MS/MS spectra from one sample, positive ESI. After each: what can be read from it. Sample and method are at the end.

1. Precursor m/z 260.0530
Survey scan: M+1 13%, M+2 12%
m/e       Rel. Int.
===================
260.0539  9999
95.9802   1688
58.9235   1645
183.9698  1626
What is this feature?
The ion is C8H15KNO6+. This ion alone may not settle the call. Elutes at 7.3 min. Energy setting: 57.

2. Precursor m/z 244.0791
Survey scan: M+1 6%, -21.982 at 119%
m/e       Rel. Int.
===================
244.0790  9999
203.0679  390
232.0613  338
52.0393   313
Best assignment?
The ion is C8H15NNaO6+. A better scan would help confirm this. Elutes at 7.3 min. Energy setting: 57.

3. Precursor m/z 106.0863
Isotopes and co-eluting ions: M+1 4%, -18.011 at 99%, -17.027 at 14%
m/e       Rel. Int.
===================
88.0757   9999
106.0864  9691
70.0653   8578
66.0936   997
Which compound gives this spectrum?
Ion C4H12NO2+, likely [M+H]+ of C4H11NO2; structure open. Confidence 0.78. Elutes at 7.3 min. Energy setting: 57.
Structure candidates for C4H11NO2 [M+H]+, most likely first: Diethanolamine, OCCNCCO 0.06; 1-[hydroxy(methyl)amino]propan-2-ol, CC(O)CN(C)O 0.06; 1-aminobutane-1,3-diol, CC(O)CC(N)O 0.03; 1-(methylamino)propane-2,2-diol, CNCC(C)(O)O 0.03; something else 0.82
Fragment ions: 70.0653: C4H8N+ (2 H2O lost); 88.0757: C4H10NO+ (H2O lost); 106.0864: precursor

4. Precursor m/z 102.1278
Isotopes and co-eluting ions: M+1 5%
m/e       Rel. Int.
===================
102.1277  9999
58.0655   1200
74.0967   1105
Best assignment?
Ion C6H16N+, likely [M+H]+ of C6H15N; structure open. Likely class: Organonitrogen compounds. A better scan would help confirm this. Confidence 0.75. Elutes at 7.3 min. Energy setting: 57.
Structure candidates for C6H15N [M+H]+, most likely first: Triethylamine, CCN(CC)CC 0.37; hexylamine, CCCCCCN 0.24; 1,3-Dimethylbutylamine, CC(C)CC(C)N 0.04; something else 0.35
Fragment ions: 58.0655: C3H8N+ (C3H8 lost); 74.0967: C4H12N+ (C2H4 lost); 102.1277: precursor

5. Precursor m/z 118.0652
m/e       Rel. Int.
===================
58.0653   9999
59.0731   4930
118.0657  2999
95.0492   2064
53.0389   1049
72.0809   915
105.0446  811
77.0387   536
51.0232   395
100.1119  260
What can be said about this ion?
The ion is C8H8N+. The spectrum may be mixed. Elutes at 7.3 min. Energy setting: 57.

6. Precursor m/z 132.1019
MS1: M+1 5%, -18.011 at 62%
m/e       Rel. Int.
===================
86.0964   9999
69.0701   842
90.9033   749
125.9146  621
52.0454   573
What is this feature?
Ion C6H14NO2+, likely [M+H]+ of C6H13NO2; structure open. Confidence 0.89. Elutes at 7.3 min. Energy setting: 57.
Structure candidates for C6H13NO2 [M+H]+, most likely first: Leucine, CC(C)CC(N)C(=O)O 0.27; Norleucine, CCCCC(N)C(=O)O 0.03; something else 0.70
Fragment ions: 69.0701: C5H9+ (CH5NO2 lost); 86.0964: C5H12N+ (CH2O2 lost)

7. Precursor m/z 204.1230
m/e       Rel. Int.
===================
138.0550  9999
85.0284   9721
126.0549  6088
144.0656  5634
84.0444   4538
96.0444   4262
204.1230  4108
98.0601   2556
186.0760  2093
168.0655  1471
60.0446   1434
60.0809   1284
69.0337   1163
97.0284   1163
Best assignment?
Tentatively Acetylcarnitine, CC(=O)OC(CC(=O)O)C[N+](C)(C)C or a related isomer (C9H18NO4, [M]+). Confidence 0.55. The spectrum may be mixed. Elutes at 7.3 min. Energy setting: 57.
Structure candidates for C9H18NO4 [M+H]+, most likely first: Acetylcarnitine, CC(=O)OC(CC(=O)O)C[N+](C)(C)C 0.30; something else 0.70
Fragment ions: 60.0446: C2H6NO+ (C7H12O3 lost); 60.0809: C3H10N+ (C6H8O4 lost); 69.0337: C4H5O+ (C5H13NO3 lost); 84.0444: C4H6NO+ (C5H12O3 lost); 85.0284: C4H5O2+ (C5H13NO2 lost); 96.0444: C5H6NO+ (C4H12O3 lost); 97.0284: C5H5O2+ (C4H13NO2 lost); 98.0601: C5H8NO+ (C4H10O3 lost); 126.0549: C6H8NO2+ (C3H10O2 lost); 138.0550: C7H8NO2+ (C2H10O2 lost); 144.0656: C6H10NO3+ (C3H8O lost); 204.1230: precursor

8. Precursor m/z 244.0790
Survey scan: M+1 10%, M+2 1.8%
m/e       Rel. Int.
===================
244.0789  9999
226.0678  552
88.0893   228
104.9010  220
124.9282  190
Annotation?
Best ion formula, uncertain: C8H15NNaO6+. Elutes at 7.4 min. Energy setting: 57.

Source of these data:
Sample origin: Homo sapiens; Rickettsia parkeri
MS platform: Thermo Q Exactive HF hybrid Orbitrap
Material: A549 cells
Strain: A549
Time: 4 days
Treatment: Rickettsia parkeri infection
Sample metadata: genotype: Rickettsia parkeri & human
Study: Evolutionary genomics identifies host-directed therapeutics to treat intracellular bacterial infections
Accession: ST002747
